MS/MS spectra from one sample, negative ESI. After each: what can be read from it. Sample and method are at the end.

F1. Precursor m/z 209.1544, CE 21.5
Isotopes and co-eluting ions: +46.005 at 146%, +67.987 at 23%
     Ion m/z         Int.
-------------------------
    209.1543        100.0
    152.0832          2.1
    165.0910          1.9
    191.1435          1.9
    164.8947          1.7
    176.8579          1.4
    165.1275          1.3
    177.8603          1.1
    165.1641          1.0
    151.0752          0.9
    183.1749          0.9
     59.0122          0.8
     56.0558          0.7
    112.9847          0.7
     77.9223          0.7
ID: Tentative composition C13H21O2-. Possibly formed in the source. Elutes at 68 s.

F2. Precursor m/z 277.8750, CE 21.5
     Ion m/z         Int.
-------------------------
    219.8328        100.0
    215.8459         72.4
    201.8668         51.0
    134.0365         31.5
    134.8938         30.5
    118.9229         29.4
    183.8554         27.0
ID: Likely inorganic or metal-containing ion. Estimated probability 0.80. Elutes at 166 s.

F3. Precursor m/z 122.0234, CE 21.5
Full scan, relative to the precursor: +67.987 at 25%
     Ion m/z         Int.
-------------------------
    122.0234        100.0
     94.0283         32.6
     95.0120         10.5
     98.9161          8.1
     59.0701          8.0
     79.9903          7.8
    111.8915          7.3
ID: Losses from the precursor: HCN to 95.0120, CO to 94.0283. No confident formula. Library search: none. Elutes at 228 s.

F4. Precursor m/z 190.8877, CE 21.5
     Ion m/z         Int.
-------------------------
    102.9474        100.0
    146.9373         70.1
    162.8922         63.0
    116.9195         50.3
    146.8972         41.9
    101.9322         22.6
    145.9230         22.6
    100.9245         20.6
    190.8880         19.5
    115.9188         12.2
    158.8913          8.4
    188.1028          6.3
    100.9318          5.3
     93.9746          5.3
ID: Likely inorganic or metal-containing ion. Estimated probability 0.80. The spectrum may be mixed. Elutes at 254 s.

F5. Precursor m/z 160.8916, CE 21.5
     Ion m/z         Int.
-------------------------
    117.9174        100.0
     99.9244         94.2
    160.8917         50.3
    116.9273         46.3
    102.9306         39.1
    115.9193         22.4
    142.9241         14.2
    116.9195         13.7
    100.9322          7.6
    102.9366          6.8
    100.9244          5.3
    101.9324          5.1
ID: Likely inorganic or metal-containing ion. Estimated probability 0.80. The spectrum may be mixed. Elutes at 385 s.

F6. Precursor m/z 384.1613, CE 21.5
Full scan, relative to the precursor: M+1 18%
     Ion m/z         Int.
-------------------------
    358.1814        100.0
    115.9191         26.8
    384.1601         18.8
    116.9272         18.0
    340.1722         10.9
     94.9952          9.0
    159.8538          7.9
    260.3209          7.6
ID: Probably not a sample metabolite as such: iron adduct ion, FeC18H32O5-. Estimated probability 0.64. Elutes at 405 s.

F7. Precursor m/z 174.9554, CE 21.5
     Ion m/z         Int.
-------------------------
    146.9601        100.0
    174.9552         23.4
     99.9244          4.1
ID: Likely inorganic or metal-containing ion. Estimated probability 0.80. Elutes at 512 s.

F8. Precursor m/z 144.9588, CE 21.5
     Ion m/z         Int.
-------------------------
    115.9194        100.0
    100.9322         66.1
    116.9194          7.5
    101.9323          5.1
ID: Likely inorganic or metal-containing ion. Estimated probability 0.80. The spectrum may be mixed. Elutes at 666 s.

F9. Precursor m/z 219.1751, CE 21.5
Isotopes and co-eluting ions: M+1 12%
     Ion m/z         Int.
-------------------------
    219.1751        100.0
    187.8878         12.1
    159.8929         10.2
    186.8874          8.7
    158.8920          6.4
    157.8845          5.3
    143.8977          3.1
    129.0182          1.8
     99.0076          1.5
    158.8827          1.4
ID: Likely inorganic or metal-containing ion. Estimated probability 0.80. Elutes at 677 s.

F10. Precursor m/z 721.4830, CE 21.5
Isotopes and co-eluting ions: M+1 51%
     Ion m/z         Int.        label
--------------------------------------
    279.2331        100.0  C18H31O2-
    277.2174         88.6  C18H29O2-
    721.4777         34.3  precursor
    459.2513          5.9 C23H40O7P-
    461.2657          5.1
ID: C41H70O8P-; most likely C41H71O8P as [M-H]-. No structure assigned. Class: Glycerophospholipids. A better scan would help confirm this. Estimated probability 0.86. Elutes at 710 s.
Candidates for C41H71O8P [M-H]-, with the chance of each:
  CCC=CCC=CCC=CCCCCCCCC(=O)OC(COC(=O)CCCCCCCC=CCC=CCCCCC)COP(=O)(O)OCC, p=30%
  other, p=70%

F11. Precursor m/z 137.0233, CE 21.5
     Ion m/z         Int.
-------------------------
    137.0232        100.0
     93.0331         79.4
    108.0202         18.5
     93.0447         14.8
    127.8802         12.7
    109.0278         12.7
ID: Losses from the precursor: CO2 to 93.0331. No confident formula. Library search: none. The spectrum may be mixed. Elutes at 724 s.

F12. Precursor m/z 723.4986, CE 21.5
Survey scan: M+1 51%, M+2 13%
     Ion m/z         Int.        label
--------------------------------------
    279.2333        100.0  C18H31O2-
    723.4980         13.0  precursor
    461.2670          8.3 C23H42O7P-
    219.2505          5.1
ID: Likely CCCCCC=CCC=CCCCCCCCC(=O)OCC(COP(=O)(O)OCC)OC(=O)CCCCCCCC=CCC=CCCCCC or a close isomer (C41H73O8P, [M-H]-). Estimated probability 0.71. Elutes at 781 s.

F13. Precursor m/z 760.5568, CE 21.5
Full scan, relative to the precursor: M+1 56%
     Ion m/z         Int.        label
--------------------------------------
    714.5543        100.0 C40H76NO9- loss of CH2O2
    534.4924         16.3
     89.0229         13.1
    179.0551          8.9
    101.0230          8.5
     71.0123          6.4
    119.0340          6.2
     59.0122          5.3
    667.4129          4.5
    427.4915          4.1
ID: Tentative composition C41H78NO11-. A better scan would help confirm this. Estimated probability 0.90. Elutes at 787 s.

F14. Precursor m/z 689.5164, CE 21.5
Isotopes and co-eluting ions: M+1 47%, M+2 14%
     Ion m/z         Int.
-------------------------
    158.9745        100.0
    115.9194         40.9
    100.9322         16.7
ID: Likely inorganic or metal-containing ion. Estimated probability 0.80. Elutes at 855 s.

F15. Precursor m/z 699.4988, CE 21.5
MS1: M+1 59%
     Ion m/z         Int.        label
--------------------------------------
    279.2334        100.0  C18H31O2-
    255.2334         32.8  C16H31O2-
    699.4953         28.5  precursor
    437.2652          6.4
ID: C39H72O8P-; most likely C39H73O8P as [M-H]-. No structure assigned. A better scan would help confirm this. Estimated probability 0.91. Elutes at 873 s.
Candidates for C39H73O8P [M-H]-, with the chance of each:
  CCCCCC=CCC=CCCCCCCCC(=O)OCC(COP(=O)(O)OCC)OC(=O)CCCCCCCCCCCCCCC, p=29%
  1-palmitoyl-2-linoleoyl-glycero-3-phosphoethanol, CCCCCC=CCC=CCCCCCCCC(=O)OC(COC(=O)CCCCCCCCCCCCCCC)COP(=O)(O)OCC, p=26%
  CCCCC=CCC=CCCCCCCCC(=O)OC(COC(=O)CCCCCCCCCCCCCCCC)COP(=O)(O)OCC, p=6%
  CCCCCC=CCC=CCCCCCCCC(=O)OC(COC(=O)C(C)CCCCCCCCCCCCC)COP(=O)(O)OCC, p=5%
  other, p=34%

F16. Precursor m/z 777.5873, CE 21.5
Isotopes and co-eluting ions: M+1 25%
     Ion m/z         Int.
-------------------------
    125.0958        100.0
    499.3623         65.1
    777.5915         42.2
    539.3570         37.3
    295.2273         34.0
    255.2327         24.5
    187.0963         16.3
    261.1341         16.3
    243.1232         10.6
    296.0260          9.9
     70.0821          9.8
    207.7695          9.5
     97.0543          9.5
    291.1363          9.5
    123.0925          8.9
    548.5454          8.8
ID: Composition C46H81O9-; not identified further. Elutes at 878 s.

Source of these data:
Organism or sample type: Solanum lycopersicum
MS platform: Thermo Q Exactive Plus Orbitrap
Treatment: control (no waterlogging)
Material: roots
Method: C30 reversed phase, negative mode
Extract: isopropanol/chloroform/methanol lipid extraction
Strain: Moneymaker
This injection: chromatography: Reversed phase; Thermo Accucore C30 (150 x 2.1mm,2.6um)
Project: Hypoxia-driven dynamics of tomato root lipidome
